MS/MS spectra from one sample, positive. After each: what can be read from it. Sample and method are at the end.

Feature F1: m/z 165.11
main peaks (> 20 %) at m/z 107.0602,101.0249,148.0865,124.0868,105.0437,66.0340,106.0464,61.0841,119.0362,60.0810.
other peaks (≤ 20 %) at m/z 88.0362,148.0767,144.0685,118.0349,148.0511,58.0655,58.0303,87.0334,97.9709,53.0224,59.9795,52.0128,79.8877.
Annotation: Small ions: 60.0810 C3H10N+, 58.0655 C3H8N+. Retention 11.1 min.

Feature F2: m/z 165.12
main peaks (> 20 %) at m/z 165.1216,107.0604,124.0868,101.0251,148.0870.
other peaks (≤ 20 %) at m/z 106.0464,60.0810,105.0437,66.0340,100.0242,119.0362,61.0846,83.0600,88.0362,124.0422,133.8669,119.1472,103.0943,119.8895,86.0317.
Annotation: Not annotated. Retention 11.1 min.

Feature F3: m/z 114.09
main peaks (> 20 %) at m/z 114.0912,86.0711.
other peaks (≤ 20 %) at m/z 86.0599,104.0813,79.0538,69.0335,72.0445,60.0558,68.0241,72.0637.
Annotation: Small ions: 86.0711 C3H8N3+, 86.0599 C4H8NO+, 72.0445 C3H6NO+, 69.0335 C4H5O+. Retention 11.1 min.

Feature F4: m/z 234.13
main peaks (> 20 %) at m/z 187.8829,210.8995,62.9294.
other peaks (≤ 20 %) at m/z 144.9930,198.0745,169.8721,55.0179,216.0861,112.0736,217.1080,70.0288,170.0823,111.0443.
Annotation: Likely inorganic or metal-containing ion. (p = 0.80). Retention 11.1 min.

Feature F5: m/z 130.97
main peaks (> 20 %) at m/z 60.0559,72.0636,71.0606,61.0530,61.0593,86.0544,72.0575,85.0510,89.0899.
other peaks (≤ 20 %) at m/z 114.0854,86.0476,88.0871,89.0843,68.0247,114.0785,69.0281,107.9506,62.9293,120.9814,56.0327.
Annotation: Likely inorganic or metal-containing ion. A better scan would help confirm this. (p = 0.78). Retention 11.1 min.

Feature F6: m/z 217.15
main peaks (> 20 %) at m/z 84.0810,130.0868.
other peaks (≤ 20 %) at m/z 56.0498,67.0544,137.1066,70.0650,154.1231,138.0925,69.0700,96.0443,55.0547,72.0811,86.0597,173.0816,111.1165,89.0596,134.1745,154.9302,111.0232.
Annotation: Small ions: 84.0810 C5H10N+, 56.0498 C3H6N+. Retention 11.2 min.

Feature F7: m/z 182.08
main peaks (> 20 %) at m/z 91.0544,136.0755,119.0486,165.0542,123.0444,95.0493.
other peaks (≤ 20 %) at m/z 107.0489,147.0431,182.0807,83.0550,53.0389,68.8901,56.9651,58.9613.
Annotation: Small ions: 136.0755 C8H10NO+, 123.0444 C7H7O2+, 107.0489 C7H7O+, 95.0493 C6H7O+, 91.0544 C7H7+. Retention 11.2 min.

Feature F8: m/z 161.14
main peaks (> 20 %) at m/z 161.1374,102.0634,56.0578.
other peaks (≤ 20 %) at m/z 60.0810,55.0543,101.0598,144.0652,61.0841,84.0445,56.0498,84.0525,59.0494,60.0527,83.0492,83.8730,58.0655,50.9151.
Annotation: Small ions: 60.0810 C3H10N+, 58.0655 C3H8N+, 56.0498 C3H6N+. Retention 11.2 min.

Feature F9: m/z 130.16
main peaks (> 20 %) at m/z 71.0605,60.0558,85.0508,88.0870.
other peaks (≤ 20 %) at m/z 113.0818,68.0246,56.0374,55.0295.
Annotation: No annotation. Retention 11.2 min.

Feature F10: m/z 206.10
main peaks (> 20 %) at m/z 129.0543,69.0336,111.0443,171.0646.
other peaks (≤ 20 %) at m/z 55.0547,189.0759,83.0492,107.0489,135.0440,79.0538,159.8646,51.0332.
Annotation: Small ions: 55.0547 C4H7+. Retention 11.2 min.

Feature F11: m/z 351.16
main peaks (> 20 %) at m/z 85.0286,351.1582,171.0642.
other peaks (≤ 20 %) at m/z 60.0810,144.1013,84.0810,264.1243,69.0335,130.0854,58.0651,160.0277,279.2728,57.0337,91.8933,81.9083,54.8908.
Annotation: Small ions: 85.0286 C4H5O2+, 60.0810 C3H10N+. Retention 11.2 min.

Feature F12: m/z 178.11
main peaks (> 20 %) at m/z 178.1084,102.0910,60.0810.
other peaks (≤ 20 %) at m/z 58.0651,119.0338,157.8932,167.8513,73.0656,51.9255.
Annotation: Small ions: 60.0810 C3H10N+, 58.0651 C3H8N+. Retention 11.2 min.

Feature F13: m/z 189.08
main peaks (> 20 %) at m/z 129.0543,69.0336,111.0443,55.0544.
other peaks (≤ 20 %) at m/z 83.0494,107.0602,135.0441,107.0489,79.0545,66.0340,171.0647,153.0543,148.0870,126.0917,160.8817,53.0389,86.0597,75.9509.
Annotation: Small ions: 83.0494 C5H7O+, 79.0545 C6H7+, 69.0336 C4H5O+, 66.0340 C4H4N+, 55.0544 C4H7+. Retention 11.2 min.

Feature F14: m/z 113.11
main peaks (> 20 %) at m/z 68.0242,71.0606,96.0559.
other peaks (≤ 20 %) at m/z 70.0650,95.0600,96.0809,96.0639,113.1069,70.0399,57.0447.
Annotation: No confident match or formula. Retention 11.2 min.

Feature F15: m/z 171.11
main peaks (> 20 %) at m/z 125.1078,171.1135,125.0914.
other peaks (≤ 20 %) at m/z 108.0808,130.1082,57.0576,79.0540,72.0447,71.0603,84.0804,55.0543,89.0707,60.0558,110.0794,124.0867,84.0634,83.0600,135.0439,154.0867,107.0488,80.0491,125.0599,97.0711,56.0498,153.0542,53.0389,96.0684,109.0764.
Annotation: Small ions: 124.0867 C6H10N3+, 89.0707 C3H9N2O+. Retention 11.3 min.

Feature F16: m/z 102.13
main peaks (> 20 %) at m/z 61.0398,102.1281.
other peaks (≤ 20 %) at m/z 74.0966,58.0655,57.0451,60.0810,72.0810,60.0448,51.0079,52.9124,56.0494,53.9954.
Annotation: Small ions: 58.0655 C3H8N+. Retention 11.3 min.

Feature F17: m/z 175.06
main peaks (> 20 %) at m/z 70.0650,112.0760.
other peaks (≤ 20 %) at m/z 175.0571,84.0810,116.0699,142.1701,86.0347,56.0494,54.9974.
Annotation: Small ions: 112.0760 C6H10NO+, 70.0650 C4H8N+. Retention 11.3 min.

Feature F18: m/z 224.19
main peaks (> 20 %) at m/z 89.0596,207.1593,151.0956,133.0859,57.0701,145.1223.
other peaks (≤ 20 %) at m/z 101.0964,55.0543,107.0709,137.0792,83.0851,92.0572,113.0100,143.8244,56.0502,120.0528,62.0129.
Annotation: Not annotated. Retention 11.3 min.

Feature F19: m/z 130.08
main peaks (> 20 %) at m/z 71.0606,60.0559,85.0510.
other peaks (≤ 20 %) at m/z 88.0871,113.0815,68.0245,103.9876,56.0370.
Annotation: No confident match or formula. Retention 11.3 min.

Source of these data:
Sample origin: Homo sapiens
Mass spectrometer: Q Exactive
Study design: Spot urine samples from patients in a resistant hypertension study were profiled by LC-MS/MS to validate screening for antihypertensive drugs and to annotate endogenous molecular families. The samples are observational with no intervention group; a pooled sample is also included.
Run details: smoking: NonSmoker; material: urine; method: pHILIC, Q Exactive, positive mode MS/MS; extract: chloroform/methanol/water (1:3:1); clinical group: resistant hypertension patients
Dataset: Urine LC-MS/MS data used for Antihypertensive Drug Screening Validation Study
